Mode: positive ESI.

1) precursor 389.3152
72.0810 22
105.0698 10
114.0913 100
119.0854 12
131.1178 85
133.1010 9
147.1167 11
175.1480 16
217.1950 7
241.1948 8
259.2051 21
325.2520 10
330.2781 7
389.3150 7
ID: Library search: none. Ranked ion formulas (unconfirmed): C24H41N2O2+ (100% of fragment height). Low-mass fragments fit 147.1167 C11H15+, 133.1010 C10H13+, 119.0854 C9H11+, 105.0698 C8H9+, 72.0810 C4H10N+. RT 4.9 min.

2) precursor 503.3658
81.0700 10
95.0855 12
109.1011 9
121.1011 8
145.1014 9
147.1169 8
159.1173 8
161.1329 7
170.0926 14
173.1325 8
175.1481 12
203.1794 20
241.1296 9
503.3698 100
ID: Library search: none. Formula: undetermined. Low-mass fragments fit 173.1325 C13H17+, 161.1329 C12H17+, 159.1173 C12H15+, 147.1169 C11H15+, 145.1014 C11H13+, 121.1011 C9H13+, 109.1011 C8H13+, 95.0855 C7H11+, 81.0700 C6H9+. RT 4.9 min.

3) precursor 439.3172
81.0700 38 C6H9+
95.0855 100 C7H11+
107.0854 47 C8H11+
109.1011 55 C8H13+
121.1011 66 C9H13+
133.1010 41 C10H13+
135.1167 46 C10H15+
147.1167 39 C11H15+
149.0960 45 C10H13O+
149.1323 36 C11H17+
161.1324 39 C12H17+
175.1480 34 C13H19+
177.1636 49 C13H21+
299.2585 62 C18H35O3+
ID: Best ion formula, uncertain: C29H43O3+. Estimated probability 0.59. RT 4.9 min.

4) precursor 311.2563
67.0545 48 C5H7+
69.0701 19 C5H9+
81.0700 88 C6H9+
83.0856 22 C6H11+
93.0699 19 C7H9+
95.0855 100 C7H11+
107.0855 20 C8H11+
109.1012 47 C8H13+
121.1010 33 C9H13+
123.1168 27 C9H15+
135.1165 21 C10H15+
147.1167 17 C11H15+
161.1325 20 C12H17+
279.2317 14 C18H31O2+ (loss of CH4O)
ID: Composition C19H35O3+; not identified further. This scan alone may not settle the call. Estimated probability 0.95. RT 4.9 min.

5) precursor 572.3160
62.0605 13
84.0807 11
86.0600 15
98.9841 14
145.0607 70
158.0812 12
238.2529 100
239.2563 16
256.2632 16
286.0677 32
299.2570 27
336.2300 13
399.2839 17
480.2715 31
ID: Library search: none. Formula: undetermined. Low-mass fragments fit 86.0600 C4H8NO+, 84.0807 C5H10N+, 62.0605 C2H8NO+. RT 4.9 min.

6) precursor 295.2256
67.0546 61 C5H7+
69.0702 34 C5H9+
71.0858 47 C5H11+
81.0700 81 C6H9+
83.0856 40 C6H11+
93.0699 51 C7H9+
95.0855 62 C7H11+
106.0651 100
107.0854 41 C8H11+
109.1011 39 C8H13+
121.1012 38 C9H13+
260.1641 35
277.2156 86 C18H29O2+ (loss of H2O)
295.2242 39 C18H31O3+ precursor
ID: Composition C18H31O3+; not identified further. Estimated probability 1.00. RT 4.9 min.

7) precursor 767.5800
81.0699 8 C6H9+
95.0854 7 C7H11+
121.1012 6 C9H13+
135.1166 10 C10H15+
149.1324 6 C11H17+
161.1323 7 C12H17+
215.1795 10 C16H23+
221.1535 7 C14H21O2+
243.2100 6 C18H27+
247.1693 6 C16H23O2+
321.2574 6 C24H33+
339.2682 15 C24H35O+
357.2787 100 C24H37O2+
358.2822 23
ID: [M+H]+ of C48H78O7; a weak lead is CC(CCC(=O)OC1CCC2(C)C(CCC3C2CC(O)C2(C)C(C(C)CCC(=O)O)CCC32)C1)C1CCC2C3CCC4CC(O)CCC4(C)C3CC(O)C12C or something close to it. Class: Steroids and steroid derivatives. Estimated probability 0.52. RT 5.0 min.
Ranked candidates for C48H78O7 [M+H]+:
  CC(CCC(=O)OC1CCC2(C)C(C1)CC(O)C1C2CCC2(C)C(C(C)CCC(=O)O)CCC12)C1CCC2C3C(O)CC4CC(O)CCC4(C)C3CCC12C 0.12
  CC(CCC(=O)OC1CCC2(C)C(CCC3C2CC(O)C2(C)C(C(C)CCC(=O)O)CCC32)C1)C1CCC2C3CCC4CC(O)CCC4(C)C3CC(O)C12C 0.08
  CC(CCC(=O)O)C1CCC2C3C(O)CC4CC(OC(=O)CCC(C)C5CCC6C7CCC8CC(O)CCC8(C)C7CC(O)C56C)CCC4(C)C3CCC12C 0.03
  CC(CCC(=O)OC1CCC2(C)C(C1)CC(O)C1C2CCC2(C)C(C(C)CCC(=O)O)CCC12)C1CCC2C3CC(O)C4CC(O)CCC4(C)C3CCC12C 0.03
  CC(CCC(=O)OC1CC2CC(O)CCC2(C)C2CCC3(C)C(C(C)CCC(=O)O)CCC3C12)C1CCC2C3C(O)CC4CC(O)CCC4(C)C3CCC12C 0.03
  something else 0.71

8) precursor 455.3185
95.0854 39 C7H11+
104.1069 33
107.0854 26 C8H11+
109.1011 29 C8H13+
111.0803 26 C7H11O+
119.0855 29 C9H11+
121.1010 31 C9H13+
123.0802 33 C8H11O+
133.1010 23 C10H13+
149.0959 30 C10H13O+
159.1167 25 C12H15+
161.1325 22 C12H17+
187.1479 27 C14H19+
415.2813 100 C26H39O4+ (loss of C3H4)
ID: Composition C29H43O4+; not identified further. This scan alone may not settle the call. Estimated probability 0.95. RT 5.0 min.

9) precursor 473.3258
80.9480 100
95.0854 58 C7H11+
107.0854 37 C8H11+
109.1011 37 C8H13+
121.1011 54 C9H13+
149.0958 42 C10H13O+
149.1324 39 C11H17+
173.1324 39 C13H17+
175.1479 35 C13H19+
177.1636 60 C13H21+
187.1479 39 C14H19+
189.1637 38 C14H21+
409.3084 40 C28H41O2+ (loss of CH2O2 + H2O)
473.3239 40 C29H45O5+ precursor
ID: C29H45O5+; most likely C29H44O5 as [M+H]+. No structure assigned. Class: Prenol lipids. Estimated probability 0.97. RT 5.0 min.

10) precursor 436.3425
81.0700 60 C6H9+
95.0855 89 C7H11+
109.1011 60 C8H13+
112.9998 69
119.0854 54 C9H11+
133.1013 44 C10H13+
145.1009 46 C11H13+
149.0957 48 C10H13O+
169.0260 82
173.1326 44 C13H17+
187.1476 48 C14H19+
201.1634 56 C15H21+
264.2688 51 C18H34N+
282.2780 100 C18H36NO+
ID: Best ion formula, uncertain: C26H46NO4+. Estimated probability 0.56. RT 5.0 min.

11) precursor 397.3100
81.0700 35 C6H9+
85.0285 42 C4H5O2+
95.0856 30 C7H11+
96.0443 100
107.0854 17 C8H11+
109.1008 19 C8H13+
121.1012 18 C9H13+
145.1010 20 C11H13+
147.1169 19 C11H15+
159.1169 22 C12H15+
161.1321 18 C12H17+
357.2780 42 C24H37O2+ (loss of C3H4)
379.3136 33
397.3123 62 C27H41O2+ precursor
ID: Composition C27H41O2+; not identified further. Estimated probability 0.98. RT 5.0 min.

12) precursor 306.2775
67.0546 6 C5H7+
69.0702 6 C5H9+
81.0700 9 C6H9+
83.0854 4 C6H11+
91.0540 4 C7H7+
93.0700 5 C7H9+
95.0854 10 C7H11+
98.0599 5 C5H8NO+
105.0697 4 C8H9+
107.0852 6 C8H11+
109.1011 6 C8H13+
235.1225 4
276.1356 8
306.2782 100 C20H36NO+ precursor
ID: Best ion formula, uncertain: C20H36NO+. This scan alone may not settle the call. Estimated probability 0.75. RT 5.0 min.

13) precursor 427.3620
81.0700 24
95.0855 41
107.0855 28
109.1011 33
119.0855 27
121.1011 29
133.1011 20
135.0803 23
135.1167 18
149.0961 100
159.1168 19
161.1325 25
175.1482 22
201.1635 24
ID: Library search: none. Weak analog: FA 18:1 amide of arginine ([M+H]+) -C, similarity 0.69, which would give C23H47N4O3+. Ranked ion formulas (unconfirmed): C23H47N4O3+ (100% of fragment height). The first would be C23H46N4O3 as [M+H]+. Under C23H47N4O3+: assigned ions: 201.1635 C15H21+, 175.1482 C13H19+, 161.1325 C12H17+, 159.1168 C12H15+, 149.0961 C10H13O+, 135.1167 C10H15+, 135.0803 C9H11O+, 133.1011 C10H13+, 121.1011 C9H13+, 119.0855 C9H11+, 109.1011 C8H13+, 107.0855 C8H11+, 95.0855 C7H11+, 81.0700 C6H9+. RT 5.0 min.

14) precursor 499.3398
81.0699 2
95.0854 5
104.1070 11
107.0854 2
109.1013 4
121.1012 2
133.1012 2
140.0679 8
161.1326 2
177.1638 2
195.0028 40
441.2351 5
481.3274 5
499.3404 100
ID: Best ion formula, uncertain: C31H47O5+. This scan alone may not settle the call. RT 5.0 min.

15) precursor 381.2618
81.0699 3 C6H9+
83.0856 2 C6H11+
95.0854 3 C7H11+
107.0856 3 C8H11+
109.1012 3 C8H13+
112.9995 1
123.0439 6 C7H7O2+
149.0599 3 C9H9O2+
161.1331 1 C12H17+
163.0755 3 C10H11O2+
321.1825 3
321.2393 19 C18H34NaO3+ (loss of C2H4O2)
322.2441 3
381.2613 100 C20H38NaO5+ precursor
ID: Best ion formula, uncertain: C20H38NaO5+. This ion alone may not settle the call. Estimated probability 0.63. RT 5.0 min.

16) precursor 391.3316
57.0704 15 C4H9+
71.0858 16 C5H11+
72.0810 23 C4H10N+
81.0700 14 C6H9+
93.0698 15 C7H9+
95.0855 18 C7H11+
107.0855 13 C8H11+
114.0913 100 C6H12NO+
121.1010 18 C9H13+
131.1178 98 C6H15N2O+
135.0804 13 C9H11O+
149.0233 95
261.2206 17 C18H29O+
391.3340 26 C24H43N2O2+ precursor
ID: C24H43N2O2+; most likely C24H42N2O2 as [M+H]+. No structure assigned. Estimated probability 0.90. RT 5.0 min.

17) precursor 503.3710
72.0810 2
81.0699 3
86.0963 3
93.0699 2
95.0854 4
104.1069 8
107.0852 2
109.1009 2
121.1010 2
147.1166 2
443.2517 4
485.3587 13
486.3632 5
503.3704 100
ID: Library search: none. Ranked ion formulas (unconfirmed): C26H51N2O7+ (87% of fragment height). Neutral losses: H2O to 485.3587. Low-mass fragments fit 147.1166 C11H15+, 121.1010 C9H13+, 109.1009 C8H13+, 107.0852 C8H11+, 104.1069 C5H14NO+, 95.0854 C7H11+, 93.0699 C7H9+, 86.0963 C5H12N+, 81.0699 C6H9+, 72.0810 C4H10N+. Possible markers: 104.1069 (choline), 86.0963 (leucine or isoleucine immonium). RT 5.1 min.

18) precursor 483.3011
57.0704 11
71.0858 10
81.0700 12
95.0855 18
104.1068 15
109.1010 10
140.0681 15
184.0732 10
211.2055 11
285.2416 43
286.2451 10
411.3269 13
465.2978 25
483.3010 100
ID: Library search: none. Formula: undetermined. Low-mass fragments fit 109.1010 C8H13+, 104.1068 C5H14NO+, 95.0855 C7H11+, 81.0700 C6H9+, 71.0858 C5H11+, 57.0704 C4H9+. Possible markers: 104.1068 (choline). RT 5.1 min.

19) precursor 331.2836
69.0701 83 C5H9+
81.0700 71 C6H9+
83.0856 93 C6H11+
95.0855 71 C7H11+
97.1011 100 C7H13+
109.1011 52 C8H13+
111.1167 45 C8H15+
121.1010 43 C9H13+
123.1167 31 C9H15+
135.1166 38 C10H15+
149.1324 42 C11H17+
245.2260 54 C18H29+ (loss of CH10O4)
263.2365 66 C18H31O+ (loss of CH8O3)
281.2466 30 C18H33O2+ (loss of CH6O2)
ID: [M+H]+ of C19H38O4; a weak lead is methyl 10,18-dihydroxyoctadecanoate, COC(=O)CCCCCCCCC(O)CCCCCCCCO or something close to it. Class: Fatty Acyls. Estimated probability 0.51. RT 5.1 min.
Ranked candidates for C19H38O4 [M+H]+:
  methyl 9,18-dihydroxyoctadecanoate, COC(=O)CCCCCCCC(O)CCCCCCCCCO 0.18
  methyl 10,18-dihydroxyoctadecanoate, COC(=O)CCCCCCCCC(O)CCCCCCCCO 0.16
  methyl 9,10-dihydroxyoctadecanoate, CCCCCCCCC(O)C(O)CCCCCCCC(=O)OC 0.04
  something else 0.62

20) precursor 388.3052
59.0607 16
81.0700 42 C6H9+
93.0699 17 C7H9+
95.0854 41 C7H11+
107.0854 23 C8H11+
109.1011 24 C8H13+
121.1009 18 C9H13+
123.1167 24 C9H15+
161.1325 20 C12H17+
165.0912 15 C10H13O2+
167.0700 31 C9H11O3+
351.2503 100
352.2532 17
371.2946 35
ID: Best ion formula, uncertain: C21H42NO5+. This ion alone may not settle the call. Estimated probability 0.61. RT 5.1 min.

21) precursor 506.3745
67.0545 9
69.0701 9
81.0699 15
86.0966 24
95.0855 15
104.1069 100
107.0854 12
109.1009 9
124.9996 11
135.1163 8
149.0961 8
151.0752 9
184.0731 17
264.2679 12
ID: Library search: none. Formula: undetermined. Low-mass fragments fit 135.1163 C10H15+, 109.1009 C8H13+, 107.0854 C8H11+, 104.1069 C5H14NO+, 95.0855 C7H11+, 86.0966 C5H12N+, 81.0699 C6H9+, 69.0701 C5H9+, 67.0545 C5H7+. Possible markers: 104.1069 (choline). RT 5.1 min.

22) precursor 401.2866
59.0607 2
81.0700 3 C6H9+
85.0285 2 C4H5O2+
95.0855 3 C7H11+
107.0854 2 C8H11+
109.1013 3 C8H13+
115.0365 39 C3H8NaO3+
120.0654 3
121.1009 2 C9H13+
135.1166 2 C10H15+
161.1324 2 C12H17+
297.2981 2
309.2395 2 C17H34NaO3+ (loss of C3H8O3)
401.2871 100 C20H42NaO6+ precursor
ID: C20H42NaO6+; most likely C20H42O6 as [M+Na]+. No structure assigned. Estimated probability 0.70. RT 5.1 min.

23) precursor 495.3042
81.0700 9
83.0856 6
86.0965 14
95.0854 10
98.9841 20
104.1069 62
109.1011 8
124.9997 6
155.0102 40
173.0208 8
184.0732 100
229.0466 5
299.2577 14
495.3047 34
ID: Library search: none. Formula: undetermined. Low-mass fragments fit 109.1011 C8H13+, 104.1069 C5H14NO+, 95.0854 C7H11+, 86.0965 C5H12N+, 83.0856 C6H11+, 81.0700 C6H9+. Possible markers: 104.1069 (choline). RT 5.1 min.

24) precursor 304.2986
58.0656 18 C3H8N+
81.0700 1
91.0542 56 C7H7+
92.0575 4
93.0699 1
95.0855 2
107.0857 1
109.1011 2
135.1162 1
212.2371 28 C14H30N+ (loss of C7H8)
213.2405 4
304.2990 100 C21H38N+ precursor
ID: Likely Benzododecinium, CCCCCCCCCCCC[N+](C)(C)Cc1ccccc1 or a close isomer (C21H38N, [M]+). Class: Benzene and substituted derivatives. Estimated probability 0.82. RT 5.1 min.
Ranked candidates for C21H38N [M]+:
  Benzododecinium, CCCCCCCCCCCC[N+](C)(C)Cc1ccccc1 0.82
  something else 0.18

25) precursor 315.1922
67.0546 18 C5H7+
69.0701 14 C5H9+
76.0394 18
81.0699 29 C6H9+
83.0857 11 C6H11+
95.0854 30 C7H11+
105.0334 13 C7H5O+
109.1010 23 C8H13+
121.1009 19 C9H13+
135.1164 13 C10H15+
149.0596 77 C9H9O2+
187.1115 36 C13H15O+
279.2319 18
315.1932 100 C20H27O3+ precursor
ID: C20H27O3+; most likely C20H26O3 as [M+H]+. No structure assigned. Estimated probability 0.84. RT 5.1 min.
Ranked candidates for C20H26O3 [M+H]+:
  CC(C)c1ccc2c(c1)C(=O)CC1C(C)(C(=O)O)CCCC21C 0.15
  CC(C)c1ccc2c(c1)C(=O)CC1C(C)(OC=O)CCCC21C 0.05
  something else 0.80

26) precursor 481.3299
81.0700 4 C6H9+
95.0854 6 C7H11+
109.1012 4 C8H13+
121.1010 4 C9H13+
149.0960 10 C10H13O+
149.1325 5 C11H17+
201.1633 4 C15H21+
313.2127 8 C19H30NaO2+
333.2391 10 C19H34NaO3+
341.2080 6 C20H30NaO3+
397.2714 8
421.3471 4
439.3570 4
481.3301 100 C29H46NaO4+ precursor
ID: Best ion formula, uncertain: C29H46NaO4+. Estimated probability 0.70. RT 5.2 min.

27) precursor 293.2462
67.0545 61 C5H7+
81.0700 100 C6H9+
93.0698 16 C7H9+
95.0855 93 C7H11+
107.0855 18 C8H11+
109.1011 53 C8H13+
121.1011 24 C9H13+
123.1167 26 C9H15+
133.1010 14 C10H13+
135.1166 14 C10H15+
147.1167 20 C11H15+
161.1324 15 C12H17+
243.2105 14 C18H27+ (loss of CH6O2)
261.2210 14 C18H29O+ (loss of CH4O)
ID: Tentatively the lipid FA 18:3 methyl ester (C19H32O2, [M+H]+). Estimated probability 0.58. RT 5.2 min.

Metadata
Species: Mus musculus
Acquired on: Q Exactive
Preparation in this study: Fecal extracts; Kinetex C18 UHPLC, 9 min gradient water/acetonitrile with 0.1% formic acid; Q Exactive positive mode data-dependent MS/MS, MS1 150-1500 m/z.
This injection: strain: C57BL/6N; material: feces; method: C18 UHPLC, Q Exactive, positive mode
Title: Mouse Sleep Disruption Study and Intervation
Tags: Sleep Disruption
